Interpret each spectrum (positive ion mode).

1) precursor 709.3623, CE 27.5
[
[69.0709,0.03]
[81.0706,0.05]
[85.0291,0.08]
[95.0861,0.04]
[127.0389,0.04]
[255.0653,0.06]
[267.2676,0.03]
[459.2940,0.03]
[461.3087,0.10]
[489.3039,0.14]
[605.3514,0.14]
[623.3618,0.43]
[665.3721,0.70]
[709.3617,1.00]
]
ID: Ranked ion formulas (unconfirmed): C37H57O11S+, score 0.43. Losses from the precursor: CO2 to 665.3721, C3H2O3 to 623.3618. Low-mass fragments fit 127.0389 C6H7O3+, 95.0861 C7H11+, 85.0291 C4H5O2+, 81.0706 C6H9+.

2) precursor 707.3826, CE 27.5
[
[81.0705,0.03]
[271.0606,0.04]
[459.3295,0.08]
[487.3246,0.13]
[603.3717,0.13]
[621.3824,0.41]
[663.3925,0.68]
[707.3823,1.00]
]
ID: Ranked ion formulas (unconfirmed): C38H59O10S+, score 0.57. Top candidate: [M+H]+ of C38H58O10S. If C38H59O10S+: fragments: 663.3925 C37H59O8S+, 621.3824 C35H57O7S+, 603.3717 C35H55O6S+, 487.3246 C30H47O3S+, 459.3295 C29H47O2S+, 271.0606 C15H11O5+, 81.0705 C6H9+. Losses from the precursor: CO2 to 663.3925, C3H2O3 to 621.3824.

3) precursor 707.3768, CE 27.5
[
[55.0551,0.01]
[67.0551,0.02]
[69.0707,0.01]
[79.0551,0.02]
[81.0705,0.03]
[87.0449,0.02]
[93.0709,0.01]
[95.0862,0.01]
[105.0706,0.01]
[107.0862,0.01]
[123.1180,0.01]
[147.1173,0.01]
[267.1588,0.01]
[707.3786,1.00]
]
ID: Low-mass fragments fit 147.1173 C11H15+, 107.0862 C8H11+, 105.0706 C8H9+, 95.0862 C7H11+, 81.0705 C6H9+.

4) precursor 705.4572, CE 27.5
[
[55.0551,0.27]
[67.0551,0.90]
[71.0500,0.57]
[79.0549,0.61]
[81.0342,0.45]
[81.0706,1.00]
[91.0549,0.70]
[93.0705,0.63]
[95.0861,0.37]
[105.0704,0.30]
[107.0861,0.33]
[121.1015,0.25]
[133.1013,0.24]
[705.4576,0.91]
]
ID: Low-mass fragments fit 133.1013 C10H13+, 121.1015 C9H13+, 107.0861 C8H11+, 105.0704 C8H9+, 95.0861 C7H11+, 93.0705 C7H9+, 91.0549 C7H7+, 81.0706 C6H9+, 81.0342 C5H5O+, 79.0549 C6H7+. Possible markers: 91.0549 (benzyl or tropylium).

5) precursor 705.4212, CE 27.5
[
[57.0708,0.40] [C4H9+]
[67.0551,0.70] [C5H7+]
[71.0864,0.67] [C5H11+]
[79.0550,0.47] [C6H7+]
[81.0706,0.64] [C6H9+]
[85.1019,0.33] [C6H13+]
[89.0604,1.00]
[91.0548,0.42] [C7H7+]
[93.0705,0.47] [C7H9+]
[105.0704,0.40] [C8H9+]
[107.0860,0.34] [C8H11+]
[133.0861,0.64]
[275.2008,0.36] [C18H27O2+]
[543.3683,0.59] [C33H51O6+]
]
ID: Tentative composition C39H61O11+.

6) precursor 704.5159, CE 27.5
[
[57.0708,0.40] [C4H9+]
[59.0501,0.15] [C3H7O+]
[71.0864,0.73] [C5H11+]
[85.1019,0.38] [C6H13+]
[87.0448,0.16] [C4H7O2+]
[89.0604,1.00] [C4H9O2+]
[103.0759,0.07] [C5H11O2+]
[131.0706,0.06] [C6H11O3+]
[133.0861,0.75] [C6H13O3+]
[177.1124,0.33] [C8H17O4+]
[185.1901,0.07] [C12H25O+]
[221.1387,0.08] [C10H21O5+]
[503.3072,0.09] [C22H47O12+]
[704.5087,0.07] [C34H74NO13+ (precursor)]
]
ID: Tentatively CCCCCCCCCCOCCOCCOCCOCCOCCOCCOCCOCCOCCOCCOCCOCCO or a related isomer (C34H70O13, [M+NH4]+). Class: Organooxygen compounds.
Chance of each structure for C34H70O13 [M+NH4]+: CCCCCCCCCCOCCOCCOCCOCCOCCOCCOCCOCCOCCOCCOCCOCCO, p=0.55; none of these, p=0.45

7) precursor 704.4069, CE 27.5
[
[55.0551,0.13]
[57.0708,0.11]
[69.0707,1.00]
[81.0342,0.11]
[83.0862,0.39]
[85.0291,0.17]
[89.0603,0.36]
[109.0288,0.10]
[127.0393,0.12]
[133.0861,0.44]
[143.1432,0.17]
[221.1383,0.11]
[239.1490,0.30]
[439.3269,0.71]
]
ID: Low-mass fragments fit 143.1432 C9H19O+, 133.0861 C6H13O3+, 127.0393 C6H7O3+, 109.0288 C6H5O2+, 89.0603 C4H9O2+, 85.0291 C4H5O2+, 83.0862 C6H11+, 81.0342 C5H5O+. Possible markers: 133.0861 (polyethylene glycol unit), 89.0603 (polyethylene glycol unit).

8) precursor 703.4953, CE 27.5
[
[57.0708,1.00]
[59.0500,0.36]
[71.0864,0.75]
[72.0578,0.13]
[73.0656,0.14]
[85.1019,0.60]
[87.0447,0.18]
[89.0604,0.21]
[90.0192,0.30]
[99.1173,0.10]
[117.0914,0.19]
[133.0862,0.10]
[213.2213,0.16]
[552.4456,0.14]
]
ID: Low-mass fragments fit 133.0862 C6H13O3+, 117.0914 C6H13O2+, 99.1173 C7H15+, 89.0604 C4H9O2+, 87.0447 C4H7O2+, 85.1019 C6H13+. Possible markers: 89.0604 (polyethylene glycol unit).

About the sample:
Study organism: Erythrina variegata
MS platform: Q Exactive
Data set: Reference metabolome of Erythrina variegata, several tissues, redundant spectra removed
